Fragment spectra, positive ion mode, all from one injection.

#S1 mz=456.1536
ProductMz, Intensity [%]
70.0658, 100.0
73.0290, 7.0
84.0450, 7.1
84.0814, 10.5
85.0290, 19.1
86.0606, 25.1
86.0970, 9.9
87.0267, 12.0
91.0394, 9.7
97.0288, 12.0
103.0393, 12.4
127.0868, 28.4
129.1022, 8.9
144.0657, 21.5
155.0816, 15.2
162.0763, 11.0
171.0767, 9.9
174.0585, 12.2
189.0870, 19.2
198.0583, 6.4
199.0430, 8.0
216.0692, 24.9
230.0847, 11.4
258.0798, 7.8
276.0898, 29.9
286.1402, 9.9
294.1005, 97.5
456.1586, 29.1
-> Tentative composition C17H30NO11S+. (p = 0.70). RT = 7.4 min.
Fragment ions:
- 70.0658 C4H8N+
- 73.0290 C3H5O2+
- 84.0450 C4H6NO+
- 84.0814 C5H10N+
- 85.0290 C4H5O2+
- 86.0606 C4H8NO+
- 86.0970 C5H12N+
- 87.0267 C4H7S+
- 91.0394 C3H7O3+
- 97.0288 C5H5O2+
- 103.0393 C4H7O3+
- 144.0657 C6H10NO3+
- 162.0763 C6H12NO4+
- 174.0585 C7H12NO2S+
- 198.0583 C9H12NO2S+
- 199.0430 C9H11O3S+
- 216.0692 C9H14NO3S+
- 230.0847 C10H16NO3S+
- 258.0798 C11H16NO4S+
- 294.1005 C11H20NO6S+
- 456.1586 precursor

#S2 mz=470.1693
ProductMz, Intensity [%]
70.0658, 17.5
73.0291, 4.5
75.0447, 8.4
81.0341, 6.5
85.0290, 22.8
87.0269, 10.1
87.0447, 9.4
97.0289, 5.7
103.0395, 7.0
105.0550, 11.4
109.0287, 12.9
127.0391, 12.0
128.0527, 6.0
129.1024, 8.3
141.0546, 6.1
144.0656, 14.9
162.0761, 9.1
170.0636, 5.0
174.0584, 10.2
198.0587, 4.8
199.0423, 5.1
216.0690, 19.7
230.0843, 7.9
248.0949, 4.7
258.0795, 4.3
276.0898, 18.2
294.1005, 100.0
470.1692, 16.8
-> By mass alone: 144.0656 C6H10NO3+, 141.0546 C7H9O3+, 129.1024 C6H13N2O+, 127.0391 C6H7O3+, 109.0287 C6H5O2+, 105.0550 C4H9O3+, 103.0395 C4H7O3+, 97.0289 C5H5O2+, 87.0447 C4H7O2+, 85.0290 C4H5O2+, 81.0341 C5H5O+, 75.0447 C3H7O2+. RT = 7.4 min

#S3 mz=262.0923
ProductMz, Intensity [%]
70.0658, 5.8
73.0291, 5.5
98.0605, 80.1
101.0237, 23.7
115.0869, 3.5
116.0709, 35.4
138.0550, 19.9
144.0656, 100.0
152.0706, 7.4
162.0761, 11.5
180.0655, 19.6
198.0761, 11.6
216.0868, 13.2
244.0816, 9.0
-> Likely 2-(3-carboxypropanoylamino)hexanedioic acid, O=C(O)CCCC(NC(=O)CCC(=O)O)C(=O)O (C10H15NO7, [M+H]+). (p = 0.74). RT = 7.4 min.
Chance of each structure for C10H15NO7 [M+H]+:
- 2-(3-carboxypropanoylamino)hexanedioic acid, O=C(O)CCCC(NC(=O)CCC(=O)O)C(=O)O 74%
- not listed 26%
Fragment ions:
- 70.0658 C4H8N+
- 73.0291 C3H5O2+
- 98.0605 C5H8NO+
- 101.0237 C4H5O3+
- 116.0709 C5H10NO2+
- 138.0550 C7H8NO2+
- 144.0656 C6H10NO3+
- 152.0706 C8H10NO2+
- 162.0761 C6H12NO4+
- 180.0655 C9H10NO3+ loss of CH6O4
- 198.0761 C9H12NO4+ loss of CH2O2 + H2O
- 216.0868 C9H14NO5+ loss of CH2O2
- 244.0816 C10H14NO6+ loss of H2O

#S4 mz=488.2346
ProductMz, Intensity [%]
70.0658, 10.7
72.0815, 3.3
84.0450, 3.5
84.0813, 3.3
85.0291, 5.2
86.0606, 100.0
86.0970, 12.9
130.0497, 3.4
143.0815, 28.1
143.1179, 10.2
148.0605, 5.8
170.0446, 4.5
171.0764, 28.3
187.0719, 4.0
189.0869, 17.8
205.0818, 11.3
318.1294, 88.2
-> Tentatively CC(C)CC(NC(=O)CN)C(=O)N1CC(O)CC1C(=O)NCC(=O)NC(CCC(=O)O)C(=O)O or a related isomer (C20H33N5O9, [M+H]+). (p = 0.52). RT = 7.4 min.
Chance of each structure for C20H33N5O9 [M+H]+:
- CC(C)CC(NC(=O)CN)C(=O)N1CC(O)CC1C(=O)NCC(=O)NC(CCC(=O)O)C(=O)O 41%
- CCC(C)C(NC(=O)CN)C(=O)N1CC(O)CC1C(=O)NCC(=O)NC(CCC(=O)O)C(=O)O (in silico) 4%
- not listed 55%
Fragment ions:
- 70.0658 C4H8N+
- 85.0291 C4H5O2+
- 86.0606 C4H8NO+
- 86.0970 C5H12N+
- 143.0815 C6H11N2O2+
- 143.1179 C7H15N2O+
- 148.0605 C5H10NO4+
- 170.0446 C7H8NO4+
- 171.0764 C7H11N2O3+
- 187.0719 C7H11N2O4+
- 189.0869 C7H13N2O4+
- 205.0818 C7H13N2O5+

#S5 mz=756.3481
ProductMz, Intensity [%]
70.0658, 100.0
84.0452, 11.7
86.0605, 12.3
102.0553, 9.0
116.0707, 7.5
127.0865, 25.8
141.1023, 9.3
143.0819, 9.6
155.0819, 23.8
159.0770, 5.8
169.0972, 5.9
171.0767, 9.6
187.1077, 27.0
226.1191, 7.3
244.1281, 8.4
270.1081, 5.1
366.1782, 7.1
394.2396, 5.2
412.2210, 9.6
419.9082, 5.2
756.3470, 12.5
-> By mass alone: 171.0767 C7H11N2O3+, 169.0972 C8H13N2O2+, 159.0770 C6H11N2O3+, 155.0819 C7H11N2O2+, 143.0819 C6H11N2O2+, 141.1023 C7H13N2O+, 127.0865 C6H11N2O+, 116.0707 C5H10NO2+, 102.0553 C4H8NO2+, 86.0605 C4H8NO+, 70.0658 C4H8N+. Ranked ion formulas (unconfirmed): C43H54N3O5S2+ 0.14. RT = 7.4 min

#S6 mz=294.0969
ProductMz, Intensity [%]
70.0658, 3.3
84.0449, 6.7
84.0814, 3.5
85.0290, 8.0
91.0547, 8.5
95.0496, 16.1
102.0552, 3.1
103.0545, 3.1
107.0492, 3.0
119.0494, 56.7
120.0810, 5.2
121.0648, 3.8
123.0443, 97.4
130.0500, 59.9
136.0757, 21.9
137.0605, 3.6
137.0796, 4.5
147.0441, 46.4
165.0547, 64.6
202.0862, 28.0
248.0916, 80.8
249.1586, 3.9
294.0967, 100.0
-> Ion C14H16NO6+, likely [M+H]+ of C14H15NO6; structure open. (p = 0.77). RT = 7.4 min.
Chance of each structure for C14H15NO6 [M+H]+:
- O=C(O)C1CC(=O)N(C(Cc2ccc(O)cc2)C(=O)O)C1 22%
- O=C(O)C1CCC(=O)N1C(Cc1ccc(O)cc1)C(=O)O (in silico) 15%
- not listed 63%
Fragment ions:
- 84.0449 C4H6NO+
- 85.0290 C4H5O2+
- 91.0547 C7H7+
- 95.0496 C6H7O+
- 119.0494 C8H7O+
- 120.0810 C8H10N+
- 123.0443 C7H7O2+
- 130.0500 C5H8NO3+
- 136.0757 C8H10NO+
- 147.0441 C9H7O2+
- 165.0547 C9H9O3+
- 202.0862 C12H12NO2+ loss of C2H4O4
- 248.0916 C13H14NO4+ loss of CH2O2
- 294.0967 precursor

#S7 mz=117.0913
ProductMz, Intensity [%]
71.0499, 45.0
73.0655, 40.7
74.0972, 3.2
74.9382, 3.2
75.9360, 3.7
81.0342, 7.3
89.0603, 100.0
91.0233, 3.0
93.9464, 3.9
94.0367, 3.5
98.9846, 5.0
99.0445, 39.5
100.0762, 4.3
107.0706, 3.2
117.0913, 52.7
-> Tentative composition C6H13O2+. Possibly formed in the source. (p = 0.60). RT = 7.5 min.
Fragment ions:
- 71.0499 C4H7O+ loss of C2H6O
- 73.0655 C4H9O+ loss of C2H4O
- 89.0603 C4H9O2+ loss of C2H4
- 117.0913 precursor

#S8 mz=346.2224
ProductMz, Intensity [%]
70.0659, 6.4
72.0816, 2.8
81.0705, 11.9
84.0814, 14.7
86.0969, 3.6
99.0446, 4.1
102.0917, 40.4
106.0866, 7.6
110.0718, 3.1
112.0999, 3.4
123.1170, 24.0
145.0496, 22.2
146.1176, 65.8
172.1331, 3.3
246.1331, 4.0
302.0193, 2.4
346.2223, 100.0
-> Ion C17H32NO6+, likely [M+H]+ of C17H31NO6; structure open. (p = 0.80). RT = 7.5 min.
Chance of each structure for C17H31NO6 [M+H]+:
- CC(C)(O)CON1C(C)(C)CC(OC(=O)CCC(=O)O)CC1(C)C 30%
- CC1(C)CC(OC(=O)CCC(=O)O)CC(C)(C)N1CCOCCO (in silico) 3%
- not listed 67%
Fragment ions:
- 70.0659 C4H8N+
- 72.0816 C4H10N+
- 81.0705 C6H9+
- 84.0814 C5H10N+
- 86.0969 C5H12N+
- 99.0446 C5H7O2+
- 102.0917 C5H12NO+
- 106.0866 C4H12NO2+
- 123.1170 C9H15+
- 145.0496 C6H9O4+
- 146.1176 C7H16NO2+
- 172.1331 C9H18NO2+
- 346.2223 precursor

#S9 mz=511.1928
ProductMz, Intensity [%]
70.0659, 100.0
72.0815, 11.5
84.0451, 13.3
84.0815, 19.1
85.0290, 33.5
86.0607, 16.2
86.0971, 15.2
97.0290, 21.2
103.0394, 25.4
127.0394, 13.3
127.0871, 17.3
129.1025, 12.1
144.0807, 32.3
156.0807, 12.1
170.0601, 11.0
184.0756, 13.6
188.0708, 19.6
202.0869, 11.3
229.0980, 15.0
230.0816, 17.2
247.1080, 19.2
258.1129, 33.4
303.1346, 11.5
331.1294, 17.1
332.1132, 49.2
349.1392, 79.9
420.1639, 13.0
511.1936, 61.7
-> By mass alone: 144.0807 C10H10N+, 129.1025 C6H13N2O+, 127.0871 C6H11N2O+, 127.0394 C6H7O3+, 103.0394 C4H7O3+, 97.0290 C5H5O2+, 86.0971 C5H12N+, 86.0607 C4H8NO+, 85.0290 C4H5O2+, 84.0815 C5H10N+, 84.0451 C4H6NO+, 72.0815 C4H10N+. RT = 7.5 min

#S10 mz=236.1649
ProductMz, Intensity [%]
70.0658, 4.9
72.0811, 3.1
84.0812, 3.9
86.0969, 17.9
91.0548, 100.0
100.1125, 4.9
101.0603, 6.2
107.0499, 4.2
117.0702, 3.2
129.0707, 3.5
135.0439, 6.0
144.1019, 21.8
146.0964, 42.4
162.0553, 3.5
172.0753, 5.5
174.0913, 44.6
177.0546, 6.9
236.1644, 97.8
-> Tentative composition C14H22NO2+. (p = 0.76). RT = 7.5 min.
Fragment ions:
- 70.0658 C4H8N+
- 86.0969 C5H12N+
- 91.0548 C7H7+
- 100.1125 C6H14N+
- 101.0603 C5H9O2+
- 107.0499 C7H7O+
- 135.0439 C8H7O2+
- 144.1019 C7H14NO2+ loss of C7H8
- 146.0964 C10H12N+ loss of C4H10O2
- 174.0913 C11H12NO+ loss of C3H10O
- 236.1644 precursor

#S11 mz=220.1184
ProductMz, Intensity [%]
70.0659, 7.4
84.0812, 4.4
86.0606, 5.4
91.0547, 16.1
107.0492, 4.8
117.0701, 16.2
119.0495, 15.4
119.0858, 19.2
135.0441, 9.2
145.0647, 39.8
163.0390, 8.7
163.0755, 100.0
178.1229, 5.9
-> Tentative composition C9H18NO5+. This scan alone may not settle the call. Some main peaks are unassigned, so the spectrum may be mixed. RT = 7.5 min

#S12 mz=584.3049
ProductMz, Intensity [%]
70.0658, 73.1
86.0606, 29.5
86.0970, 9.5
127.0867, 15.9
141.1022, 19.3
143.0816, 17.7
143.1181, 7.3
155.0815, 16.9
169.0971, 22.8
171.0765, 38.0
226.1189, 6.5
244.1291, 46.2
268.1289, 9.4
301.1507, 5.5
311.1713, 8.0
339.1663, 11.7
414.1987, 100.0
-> Tentative composition C25H42N7O9+. (p = 0.64). RT = 7.6 min.
Fragment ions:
- 70.0658 C4H8N+
- 86.0606 C4H8NO+
- 86.0970 C5H12N+
- 127.0867 C6H11N2O+
- 141.1022 C7H13N2O+
- 143.0816 C6H11N2O2+
- 143.1181 C7H15N2O+
- 155.0815 C7H11N2O2+
- 169.0971 C8H13N2O2+
- 171.0765 C7H11N2O3+
- 226.1189 C10H16N3O3+
- 244.1291 C10H18N3O4+
- 414.1987 C17H28N5O7+

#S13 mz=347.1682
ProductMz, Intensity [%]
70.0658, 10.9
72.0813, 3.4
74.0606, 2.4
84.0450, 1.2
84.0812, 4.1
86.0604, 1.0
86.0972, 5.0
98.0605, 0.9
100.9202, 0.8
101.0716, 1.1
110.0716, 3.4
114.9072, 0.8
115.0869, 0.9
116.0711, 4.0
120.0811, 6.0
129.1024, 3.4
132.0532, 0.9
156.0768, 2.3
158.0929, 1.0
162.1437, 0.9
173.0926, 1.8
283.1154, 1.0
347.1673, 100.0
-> By mass alone: 173.0926 C7H13N2O3+, 158.0929 C6H12N3O2+, 156.0768 C6H10N3O2+, 129.1024 C6H13N2O+, 120.0811 C8H10N+, 116.0711 C5H10NO2+, 115.0869 C5H11N2O+, 110.0716 C5H8N3+, 101.0716 C4H9N2O+, 98.0605 C5H8NO+, 86.0604 C4H8NO+, 84.0812 C5H10N+, 84.0450 C4H6NO+, 74.0606 C3H8NO+, 72.0813 C4H10N+. RT = 7.6 min

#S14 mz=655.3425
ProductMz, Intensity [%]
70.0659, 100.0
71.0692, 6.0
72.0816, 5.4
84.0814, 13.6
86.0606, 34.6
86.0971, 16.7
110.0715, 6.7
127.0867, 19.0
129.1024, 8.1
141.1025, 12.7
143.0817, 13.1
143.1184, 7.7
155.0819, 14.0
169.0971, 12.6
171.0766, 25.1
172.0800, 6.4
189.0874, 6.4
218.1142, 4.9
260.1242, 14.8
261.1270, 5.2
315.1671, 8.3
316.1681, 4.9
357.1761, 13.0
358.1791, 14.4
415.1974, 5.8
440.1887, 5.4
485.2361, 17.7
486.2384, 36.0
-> By mass alone: 171.0766 C7H11N2O3+, 155.0819 C7H11N2O2+, 143.1184 C7H15N2O+, 143.0817 C6H11N2O2+, 141.1025 C7H13N2O+, 129.1024 C6H13N2O+, 127.0867 C6H11N2O+, 110.0715 C5H8N3+, 86.0971 C5H12N+, 86.0606 C4H8NO+, 84.0814 C5H10N+. RT = 7.6 min

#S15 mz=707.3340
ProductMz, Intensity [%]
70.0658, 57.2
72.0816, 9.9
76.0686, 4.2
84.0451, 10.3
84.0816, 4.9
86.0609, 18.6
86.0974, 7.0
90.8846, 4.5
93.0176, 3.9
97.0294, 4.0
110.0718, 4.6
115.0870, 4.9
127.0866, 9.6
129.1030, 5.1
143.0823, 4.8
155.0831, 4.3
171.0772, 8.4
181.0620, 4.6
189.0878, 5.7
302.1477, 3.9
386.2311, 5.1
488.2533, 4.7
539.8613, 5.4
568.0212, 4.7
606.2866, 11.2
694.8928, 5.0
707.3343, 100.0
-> By mass alone: 171.0772 C7H11N2O3+, 143.0823 C6H11N2O2+, 129.1030 C6H13N2O+, 127.0866 C6H11N2O+, 115.0870 C5H11N2O+, 110.0718 C5H8N3+, 84.0451 C4H6NO+, 70.0658 C4H8N+. RT = 7.6 min

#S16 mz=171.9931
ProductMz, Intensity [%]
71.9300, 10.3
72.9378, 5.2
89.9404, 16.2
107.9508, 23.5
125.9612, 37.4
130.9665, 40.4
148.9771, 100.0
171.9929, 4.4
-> Likely inorganic or metal-containing ion. (p = 0.80). RT = 7.8 min

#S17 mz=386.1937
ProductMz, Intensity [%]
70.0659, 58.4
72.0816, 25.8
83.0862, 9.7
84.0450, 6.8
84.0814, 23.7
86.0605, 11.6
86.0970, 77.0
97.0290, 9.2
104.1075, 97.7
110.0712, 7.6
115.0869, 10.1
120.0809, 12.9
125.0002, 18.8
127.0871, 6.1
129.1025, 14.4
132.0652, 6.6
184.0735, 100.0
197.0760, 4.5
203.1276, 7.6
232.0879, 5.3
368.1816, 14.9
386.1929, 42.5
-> Tentatively the lipid LPC 7:0;O (C15H32NO8P, [M+H]+). (p = 0.71). RT = 7.8 min.
Fragment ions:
- 70.0659 C4H8N+
- 72.0816 C4H10N+
- 83.0862 C6H11+
- 84.0450 C4H6NO+
- 84.0814 C5H10N+
- 86.0605 C4H8NO+
- 86.0970 C5H12N+
- 97.0290 C5H5O2+
- 104.1075 C5H14NO+
- 120.0809 C8H10N+
- 125.0002 C2H6O4P+
- 132.0652 C5H10NO3+
- 184.0735 C5H15NO4P+
- 203.1276 C10H19O4+
- 386.1929 precursor

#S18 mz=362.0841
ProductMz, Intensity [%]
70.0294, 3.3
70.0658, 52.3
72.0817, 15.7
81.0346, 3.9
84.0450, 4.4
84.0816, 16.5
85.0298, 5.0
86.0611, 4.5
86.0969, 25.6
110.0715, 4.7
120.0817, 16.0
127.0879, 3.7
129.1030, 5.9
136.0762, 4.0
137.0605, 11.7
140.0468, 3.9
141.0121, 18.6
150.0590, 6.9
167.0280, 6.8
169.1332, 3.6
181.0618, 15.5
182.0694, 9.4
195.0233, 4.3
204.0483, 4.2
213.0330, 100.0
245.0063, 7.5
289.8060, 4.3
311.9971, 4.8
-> Tentative composition C15H17NNaO8+. This ion alone may not settle the call. (p = 0.57). RT = 7.8 min.
Fragment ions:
- 70.0658 C4H8N+
- 72.0817 C4H10N+
- 84.0450 C4H6NO+
- 84.0816 C5H10N+
- 86.0611 C4H8NO+
- 86.0969 C5H12N+
- 120.0817 C8H10N+
- 137.0605 C8H9O2+
- 204.0483 C5H11NNaO6+
- 245.0063 C10H6NaO6+

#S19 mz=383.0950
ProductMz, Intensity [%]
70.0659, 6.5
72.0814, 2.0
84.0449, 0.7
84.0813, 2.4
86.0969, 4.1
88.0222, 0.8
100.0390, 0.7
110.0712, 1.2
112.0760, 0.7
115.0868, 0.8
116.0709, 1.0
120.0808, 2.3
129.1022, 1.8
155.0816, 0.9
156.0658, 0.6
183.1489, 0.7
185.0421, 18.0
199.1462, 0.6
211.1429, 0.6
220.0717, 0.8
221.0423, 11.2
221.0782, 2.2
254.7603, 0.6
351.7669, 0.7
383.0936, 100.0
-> Mass differences fit C6H10O5 to 221.0423. By mass alone: 155.0816 C7H11N2O2+, 129.1022 C6H13N2O+, 120.0808 C8H10N+, 116.0709 C5H10NO2+, 110.0712 C5H8N3+, 86.0969 C5H12N+, 84.0813 C5H10N+, 72.0814 C4H10N+. RT = 7.9 min

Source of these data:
Species named by the depositors: Streptomyces
Acquired on: Q Exactive
Study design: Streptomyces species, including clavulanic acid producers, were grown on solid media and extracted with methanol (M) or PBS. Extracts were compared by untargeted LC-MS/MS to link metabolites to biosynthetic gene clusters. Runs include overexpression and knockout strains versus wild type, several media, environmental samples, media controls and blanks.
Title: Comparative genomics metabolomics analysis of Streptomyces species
